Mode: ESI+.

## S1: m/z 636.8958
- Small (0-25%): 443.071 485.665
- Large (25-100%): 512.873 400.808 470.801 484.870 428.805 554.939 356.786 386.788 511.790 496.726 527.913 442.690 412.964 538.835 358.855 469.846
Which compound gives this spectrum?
Likely inorganic or metal-containing ion. Observed at 47.9 min.

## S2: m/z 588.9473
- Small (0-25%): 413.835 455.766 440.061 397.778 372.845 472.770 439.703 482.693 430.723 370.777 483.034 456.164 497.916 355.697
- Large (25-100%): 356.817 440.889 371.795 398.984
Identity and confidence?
Likely inorganic or metal-containing ion. Observed at 47.9 min.

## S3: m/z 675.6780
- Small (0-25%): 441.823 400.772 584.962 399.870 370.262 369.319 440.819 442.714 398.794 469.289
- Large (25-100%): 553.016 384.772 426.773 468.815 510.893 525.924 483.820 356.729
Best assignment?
Likely inorganic or metal-containing ion. Observed at 47.9 min.

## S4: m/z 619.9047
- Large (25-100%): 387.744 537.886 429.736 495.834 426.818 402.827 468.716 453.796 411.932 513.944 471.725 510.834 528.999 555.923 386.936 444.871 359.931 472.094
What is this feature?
Likely inorganic or metal-containing ion. Observed at 47.9 min.

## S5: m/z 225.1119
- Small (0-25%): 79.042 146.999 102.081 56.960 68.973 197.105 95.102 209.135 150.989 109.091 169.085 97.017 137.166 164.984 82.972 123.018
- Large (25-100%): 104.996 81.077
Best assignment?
Ion C12H17O4+, likely [M+H]+ of C12H16O4; structure open. This scan alone may not settle the call. Observed at 47.9 min.
Peak assignments: 169.085 C9H13O3+ (loss of C3H4O)
Ranked candidates for C12H16O4 [M+H]+: (2-prop-2-enoyloxycyclohexyl) prop-2-enoate, C=CC(=O)OC1CCCCC1OC(=O)C=C: 15% | (4-prop-2-enoyloxycyclohexyl) prop-2-enoate, C=CC(=O)OC1CCC(OC(=O)C=C)CC1: 7% | (3-prop-2-enoyloxycyclohexyl) prop-2-enoate, C=CC(=O)OC1CCCC(OC(=O)C=C)C1: 3% | something else: 75%

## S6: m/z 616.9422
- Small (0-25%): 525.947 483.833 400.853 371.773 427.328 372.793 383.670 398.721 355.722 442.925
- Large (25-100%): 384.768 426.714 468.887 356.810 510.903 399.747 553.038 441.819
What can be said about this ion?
Likely inorganic or metal-containing ion. Observed at 47.9 min.

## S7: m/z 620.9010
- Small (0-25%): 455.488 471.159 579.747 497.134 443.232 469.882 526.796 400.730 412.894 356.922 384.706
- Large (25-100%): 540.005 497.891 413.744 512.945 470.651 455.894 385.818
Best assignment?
Likely inorganic or metal-containing ion. Observed at 47.9 min.

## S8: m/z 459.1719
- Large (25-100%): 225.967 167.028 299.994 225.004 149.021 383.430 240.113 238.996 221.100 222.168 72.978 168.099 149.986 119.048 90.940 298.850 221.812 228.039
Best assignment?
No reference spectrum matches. Formula: undetermined. Observed at 47.9 min.

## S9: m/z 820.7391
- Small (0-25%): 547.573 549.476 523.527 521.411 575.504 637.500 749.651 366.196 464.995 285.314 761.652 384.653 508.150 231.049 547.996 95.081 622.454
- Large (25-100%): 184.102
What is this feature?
Ion formula probably C51H98NO6+. Observed at 47.9 min.

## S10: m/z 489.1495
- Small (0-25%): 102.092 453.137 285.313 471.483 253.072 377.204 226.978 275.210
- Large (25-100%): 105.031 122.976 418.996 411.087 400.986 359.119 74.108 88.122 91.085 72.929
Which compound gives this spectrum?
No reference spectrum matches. Formula: undetermined. Observed at 47.9 min.

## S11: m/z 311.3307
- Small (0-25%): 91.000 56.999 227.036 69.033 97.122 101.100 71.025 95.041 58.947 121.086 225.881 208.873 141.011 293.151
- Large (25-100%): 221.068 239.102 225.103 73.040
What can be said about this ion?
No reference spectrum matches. Formula: undetermined. Observed at 48.0 min.

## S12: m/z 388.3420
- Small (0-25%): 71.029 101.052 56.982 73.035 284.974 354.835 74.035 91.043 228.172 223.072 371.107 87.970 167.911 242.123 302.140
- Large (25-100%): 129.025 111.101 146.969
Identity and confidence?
Ion formula probably C22H46NO4+. Much of the strong signal is not assigned to this ion. Observed at 48.0 min.

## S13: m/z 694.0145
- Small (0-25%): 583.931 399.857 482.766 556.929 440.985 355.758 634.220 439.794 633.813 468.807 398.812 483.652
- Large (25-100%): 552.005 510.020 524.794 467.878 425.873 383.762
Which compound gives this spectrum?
Likely inorganic or metal-containing ion. Observed at 48.0 min.

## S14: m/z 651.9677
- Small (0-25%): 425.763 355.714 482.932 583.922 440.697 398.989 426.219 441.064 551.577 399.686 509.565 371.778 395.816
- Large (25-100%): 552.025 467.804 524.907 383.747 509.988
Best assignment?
Likely inorganic or metal-containing ion. Observed at 48.0 min.

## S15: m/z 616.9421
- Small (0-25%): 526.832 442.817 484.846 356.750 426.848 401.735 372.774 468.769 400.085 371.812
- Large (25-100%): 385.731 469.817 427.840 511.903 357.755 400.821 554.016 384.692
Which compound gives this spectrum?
Likely inorganic or metal-containing ion. Observed at 48.0 min.

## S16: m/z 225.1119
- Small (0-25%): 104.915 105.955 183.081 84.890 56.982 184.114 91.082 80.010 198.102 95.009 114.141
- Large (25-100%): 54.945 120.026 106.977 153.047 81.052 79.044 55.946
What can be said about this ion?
The ion is C12H17O4+. This scan alone may not settle the call. Much of the strong signal is not assigned to this ion. Observed at 48.0 min.

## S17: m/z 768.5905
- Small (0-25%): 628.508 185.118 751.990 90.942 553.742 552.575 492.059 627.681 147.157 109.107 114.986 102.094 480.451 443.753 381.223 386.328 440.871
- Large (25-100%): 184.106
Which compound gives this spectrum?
Ion formula probably C44H83NO7P+. Much of the strong signal is not assigned to this ion. Observed at 48.0 min.

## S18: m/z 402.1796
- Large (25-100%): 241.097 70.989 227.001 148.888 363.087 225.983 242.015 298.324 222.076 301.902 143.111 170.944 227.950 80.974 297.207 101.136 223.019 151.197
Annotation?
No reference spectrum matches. Formula: undetermined. Observed at 48.0 min.

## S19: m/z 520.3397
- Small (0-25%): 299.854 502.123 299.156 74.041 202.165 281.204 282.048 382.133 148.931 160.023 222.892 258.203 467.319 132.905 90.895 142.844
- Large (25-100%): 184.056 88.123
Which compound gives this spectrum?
Ion formula probably C26H51NO7P+. This scan alone may not settle the call. Observed at 48.0 min.

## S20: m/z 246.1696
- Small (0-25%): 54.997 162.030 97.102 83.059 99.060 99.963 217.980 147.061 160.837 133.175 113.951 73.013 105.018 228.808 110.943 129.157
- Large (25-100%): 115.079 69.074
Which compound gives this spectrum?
Ion formula probably C12H24NO4+. Much of the strong signal is not assigned to this ion. Observed at 48.0 min.

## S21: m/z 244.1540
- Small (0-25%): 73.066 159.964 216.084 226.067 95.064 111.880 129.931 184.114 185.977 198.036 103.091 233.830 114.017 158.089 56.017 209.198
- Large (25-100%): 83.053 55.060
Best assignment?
Ion formula probably C12H22NO4+. This scan alone may not settle the call. Much of the strong signal is not assigned to this ion. Observed at 48.0 min.

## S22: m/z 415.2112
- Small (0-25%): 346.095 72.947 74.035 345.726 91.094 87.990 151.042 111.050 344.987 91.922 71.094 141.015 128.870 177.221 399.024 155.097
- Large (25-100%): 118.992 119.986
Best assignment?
Ion formula probably C24H31O6+. This scan alone may not settle the call. Much of the strong signal is not assigned to this ion. Observed at 48.0 min.

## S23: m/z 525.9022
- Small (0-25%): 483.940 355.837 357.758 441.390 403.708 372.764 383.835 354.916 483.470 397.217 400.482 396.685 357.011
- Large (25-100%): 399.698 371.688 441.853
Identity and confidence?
Likely inorganic or metal-containing ion. Observed at 48.0 min.

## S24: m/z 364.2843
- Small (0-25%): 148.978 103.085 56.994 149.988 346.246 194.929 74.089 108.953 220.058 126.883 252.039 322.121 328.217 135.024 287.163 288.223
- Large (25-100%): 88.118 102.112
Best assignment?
Ion formula probably C22H38NO3+. This scan alone may not settle the call. Much of the strong signal is not assigned to this ion. Observed at 48.0 min.

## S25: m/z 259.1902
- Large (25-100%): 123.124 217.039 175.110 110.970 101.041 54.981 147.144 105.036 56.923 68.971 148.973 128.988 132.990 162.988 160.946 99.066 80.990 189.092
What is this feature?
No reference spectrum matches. Formula: undetermined. Observed at 48.0 min.

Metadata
Organism or sample type: Homo sapiens
Acquired on: Orbitrap Eclipse
Sample metadata: material: plasma (NIST SRM 1950 reference material); method: MS/MS in quadrupole linear ion trap
Data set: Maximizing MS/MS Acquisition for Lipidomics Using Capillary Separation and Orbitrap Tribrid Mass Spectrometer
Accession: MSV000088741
